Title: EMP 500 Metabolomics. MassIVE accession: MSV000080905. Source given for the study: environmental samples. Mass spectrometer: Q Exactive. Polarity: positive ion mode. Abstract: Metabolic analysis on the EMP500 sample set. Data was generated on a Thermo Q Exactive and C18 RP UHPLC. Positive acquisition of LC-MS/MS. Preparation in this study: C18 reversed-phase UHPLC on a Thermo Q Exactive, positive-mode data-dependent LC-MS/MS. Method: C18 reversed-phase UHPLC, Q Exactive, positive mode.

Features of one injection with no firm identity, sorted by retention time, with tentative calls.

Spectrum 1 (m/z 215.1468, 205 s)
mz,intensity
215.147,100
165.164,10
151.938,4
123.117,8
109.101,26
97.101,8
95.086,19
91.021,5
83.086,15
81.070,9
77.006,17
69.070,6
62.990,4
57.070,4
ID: Fragment formulas: 109.101 C8H13+, 95.086 C7H11+, 77.006 C2H5OS+. Best ion formula, uncertain: C12H23OS+.

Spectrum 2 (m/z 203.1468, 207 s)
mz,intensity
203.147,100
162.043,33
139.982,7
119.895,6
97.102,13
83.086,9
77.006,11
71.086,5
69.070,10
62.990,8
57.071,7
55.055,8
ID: Fragments: 97.102 C7H13+, 83.086 C6H11+, 77.006 C2H5OS+, 69.070 C5H9+, 62.990 CH3OS+, 55.055 C4H7+. Best ion formula, uncertain: C11H23OS+.
Structure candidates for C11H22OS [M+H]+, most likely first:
  CCCCCCCCCCC=S=O (in silico) 17%
  none of these 83%

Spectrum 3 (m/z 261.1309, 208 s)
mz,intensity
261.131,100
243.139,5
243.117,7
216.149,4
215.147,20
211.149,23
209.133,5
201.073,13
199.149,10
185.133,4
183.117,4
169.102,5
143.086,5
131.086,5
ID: Best ion formula, uncertain: C16H21OS+. A better scan would help confirm this.

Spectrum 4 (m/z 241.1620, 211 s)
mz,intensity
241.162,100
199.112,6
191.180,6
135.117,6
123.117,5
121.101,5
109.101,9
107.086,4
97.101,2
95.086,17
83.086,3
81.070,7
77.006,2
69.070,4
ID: Likely formula C14H24OS ([M+H]+, ion C14H25OS+).

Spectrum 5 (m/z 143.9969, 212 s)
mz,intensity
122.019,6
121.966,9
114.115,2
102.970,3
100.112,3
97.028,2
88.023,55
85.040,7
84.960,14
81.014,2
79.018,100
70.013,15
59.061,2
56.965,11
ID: Low-mass fragments fit 79.018 C5H3O+. No confident formula. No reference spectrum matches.

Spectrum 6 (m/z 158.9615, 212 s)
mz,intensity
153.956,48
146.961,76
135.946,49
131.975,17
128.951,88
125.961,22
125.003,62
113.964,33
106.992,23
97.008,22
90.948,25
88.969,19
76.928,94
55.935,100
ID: Likely inorganic or metal-containing ion.

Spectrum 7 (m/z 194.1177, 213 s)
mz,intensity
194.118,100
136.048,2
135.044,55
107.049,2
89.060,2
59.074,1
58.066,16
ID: Neutral losses: C3H9N to 135.044. Peaks explained: 135.044 C8H7O2+, 107.049 C7H7O+, 58.066 C3H8N+. Likely formula C11H16NO2 ([M]+, ion C11H16NO2+).
Structure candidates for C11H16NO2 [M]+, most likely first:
  (4-carboxyphenyl)methyl-trimethylazanium, C[N+](C)(C)Cc1ccc(C(=O)O)cc1 57%
  (3-carboxyphenyl)methyl-trimethylazanium, C[N+](C)(C)Cc1cccc(C(=O)O)c1 6%
  none of these 37%

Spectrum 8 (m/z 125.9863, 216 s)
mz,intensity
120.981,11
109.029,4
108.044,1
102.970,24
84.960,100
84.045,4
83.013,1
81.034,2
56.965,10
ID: Reads as calcium adduct ion (CaC3H4NO2+).

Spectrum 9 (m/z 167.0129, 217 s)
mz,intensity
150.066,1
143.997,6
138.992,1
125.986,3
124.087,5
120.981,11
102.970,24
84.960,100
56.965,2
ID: Likely inorganic or metal-containing ion.

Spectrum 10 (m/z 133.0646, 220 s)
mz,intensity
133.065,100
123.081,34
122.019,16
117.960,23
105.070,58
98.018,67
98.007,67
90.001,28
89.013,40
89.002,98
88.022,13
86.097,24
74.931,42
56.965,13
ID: Neutral losses: CO to 105.070. Low-mass fragments fit 105.070 C8H9+, 86.097 C5H12N+. Possible markers: 86.097 (leucine or isoleucine immonium). No confident formula. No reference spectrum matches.

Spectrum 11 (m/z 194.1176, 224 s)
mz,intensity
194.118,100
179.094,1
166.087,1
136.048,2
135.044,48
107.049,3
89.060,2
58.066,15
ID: Neutral losses: C3H9N to 135.044. Fragment formulas: 135.044 C8H7O2+, 107.049 C7H7O+, 58.066 C3H8N+. Likely formula C11H16NO2 ([M]+, ion C11H16NO2+).
Structure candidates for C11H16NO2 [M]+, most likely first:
  (4-carboxyphenyl)methyl-trimethylazanium, C[N+](C)(C)Cc1ccc(C(=O)O)cc1 57%
  (3-carboxyphenyl)methyl-trimethylazanium, C[N+](C)(C)Cc1cccc(C(=O)O)c1 6%
  none of these 37%

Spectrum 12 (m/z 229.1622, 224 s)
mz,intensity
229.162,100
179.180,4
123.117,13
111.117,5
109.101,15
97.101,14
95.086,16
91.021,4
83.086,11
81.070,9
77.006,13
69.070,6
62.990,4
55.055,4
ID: Fragment formulas: 123.117 C9H15+, 109.101 C8H13+, 97.101 C7H13+, 95.086 C7H11+. Likely formula C13H24OS ([M+H]+, ion C13H25OS+).

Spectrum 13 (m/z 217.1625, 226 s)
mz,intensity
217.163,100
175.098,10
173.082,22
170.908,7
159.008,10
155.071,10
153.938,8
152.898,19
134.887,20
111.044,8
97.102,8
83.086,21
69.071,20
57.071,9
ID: Composition C12H25OS+; not identified further. A better scan would help confirm this.

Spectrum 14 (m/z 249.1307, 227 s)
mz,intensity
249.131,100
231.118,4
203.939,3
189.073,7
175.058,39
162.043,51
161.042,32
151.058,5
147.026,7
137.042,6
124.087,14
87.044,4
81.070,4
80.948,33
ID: Composition C15H21OS+; not identified further. A better scan would help confirm this.

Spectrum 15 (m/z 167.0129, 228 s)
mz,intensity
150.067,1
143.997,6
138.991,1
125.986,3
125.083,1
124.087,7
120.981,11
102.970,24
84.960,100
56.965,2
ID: Reads as calcium adduct ion (CaC5H7N2O2+).
